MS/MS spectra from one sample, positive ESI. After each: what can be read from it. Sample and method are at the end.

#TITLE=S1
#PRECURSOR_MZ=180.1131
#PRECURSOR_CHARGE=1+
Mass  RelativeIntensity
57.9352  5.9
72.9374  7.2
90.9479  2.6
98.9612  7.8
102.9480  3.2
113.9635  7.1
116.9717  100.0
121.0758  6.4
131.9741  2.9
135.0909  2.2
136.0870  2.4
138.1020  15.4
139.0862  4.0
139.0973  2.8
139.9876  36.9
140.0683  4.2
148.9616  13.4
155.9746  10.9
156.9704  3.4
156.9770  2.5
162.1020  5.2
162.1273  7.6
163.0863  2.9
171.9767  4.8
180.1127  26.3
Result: Best ion formula, uncertain: C9H14N3O+. This scan alone may not settle the call. Much of the strong signal is not assigned to this ion. Retention time: 11.8 min.

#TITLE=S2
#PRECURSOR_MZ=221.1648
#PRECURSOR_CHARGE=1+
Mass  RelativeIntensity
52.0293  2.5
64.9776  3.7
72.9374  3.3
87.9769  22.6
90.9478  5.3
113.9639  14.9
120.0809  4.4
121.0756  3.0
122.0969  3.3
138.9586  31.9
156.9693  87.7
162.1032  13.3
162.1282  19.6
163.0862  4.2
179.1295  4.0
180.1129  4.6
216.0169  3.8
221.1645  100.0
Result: Likely inorganic or metal-containing ion. Retention time: 11.8 min.

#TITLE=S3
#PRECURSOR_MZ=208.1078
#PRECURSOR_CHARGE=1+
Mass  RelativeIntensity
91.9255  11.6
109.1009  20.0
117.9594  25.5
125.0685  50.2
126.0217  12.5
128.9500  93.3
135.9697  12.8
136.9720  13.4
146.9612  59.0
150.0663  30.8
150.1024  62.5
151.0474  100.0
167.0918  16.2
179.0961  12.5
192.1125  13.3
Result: Best ion formula, uncertain: C10H14N3O2+. This scan alone may not settle the call. Much of the strong signal is not assigned to this ion. Retention time: 11.8 min.

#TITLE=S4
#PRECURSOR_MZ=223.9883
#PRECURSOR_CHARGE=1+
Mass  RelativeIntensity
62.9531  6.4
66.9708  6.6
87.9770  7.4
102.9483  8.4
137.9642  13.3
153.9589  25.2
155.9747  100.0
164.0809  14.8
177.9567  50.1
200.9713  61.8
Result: Likely inorganic or metal-containing ion. Retention time: 11.8 min.

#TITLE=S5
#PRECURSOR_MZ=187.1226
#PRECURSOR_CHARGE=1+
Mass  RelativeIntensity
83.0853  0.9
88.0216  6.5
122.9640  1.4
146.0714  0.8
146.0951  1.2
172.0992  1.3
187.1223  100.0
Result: Best ion formula, uncertain: C12H15N2+. This scan alone may not settle the call. Retention time: 11.8 min.

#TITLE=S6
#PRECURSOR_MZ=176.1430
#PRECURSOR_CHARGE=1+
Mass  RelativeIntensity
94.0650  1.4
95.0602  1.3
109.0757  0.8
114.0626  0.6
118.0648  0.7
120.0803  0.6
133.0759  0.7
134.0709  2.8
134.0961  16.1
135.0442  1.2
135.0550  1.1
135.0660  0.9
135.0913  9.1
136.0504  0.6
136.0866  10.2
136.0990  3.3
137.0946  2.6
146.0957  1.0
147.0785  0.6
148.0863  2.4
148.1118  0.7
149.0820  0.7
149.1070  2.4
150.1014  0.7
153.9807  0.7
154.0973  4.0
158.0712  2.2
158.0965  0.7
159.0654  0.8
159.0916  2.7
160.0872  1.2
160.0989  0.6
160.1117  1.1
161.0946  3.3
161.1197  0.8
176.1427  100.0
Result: The ion is C12H18N+. This scan alone may not settle the call. Retention time: 11.8 min.

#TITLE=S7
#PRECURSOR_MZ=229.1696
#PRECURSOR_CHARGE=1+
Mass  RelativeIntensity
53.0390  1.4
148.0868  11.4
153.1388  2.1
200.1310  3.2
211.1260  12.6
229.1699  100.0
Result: By mass alone: 153.1388 C9H17N2+, 53.0390 C4H5+. Retention time: 11.8 min.

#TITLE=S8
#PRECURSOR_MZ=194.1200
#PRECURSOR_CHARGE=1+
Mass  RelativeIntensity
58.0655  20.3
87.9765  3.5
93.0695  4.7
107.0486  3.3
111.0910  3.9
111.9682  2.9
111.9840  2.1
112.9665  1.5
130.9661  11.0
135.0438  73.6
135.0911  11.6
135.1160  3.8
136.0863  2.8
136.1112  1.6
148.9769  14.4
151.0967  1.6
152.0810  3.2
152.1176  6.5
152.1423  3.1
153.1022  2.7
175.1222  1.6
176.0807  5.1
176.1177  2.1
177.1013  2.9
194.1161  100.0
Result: By mass alone: 58.0655 C3H8N+. Retention time: 11.8 min.

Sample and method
Species: Rattus norvegicus
Acquired on: Q Exactive
Method: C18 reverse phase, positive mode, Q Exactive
Extract: 50% MeOH
Setting: site NY
Material: cecum
Dataset: CMI - SEED - Cecum Metabolomics
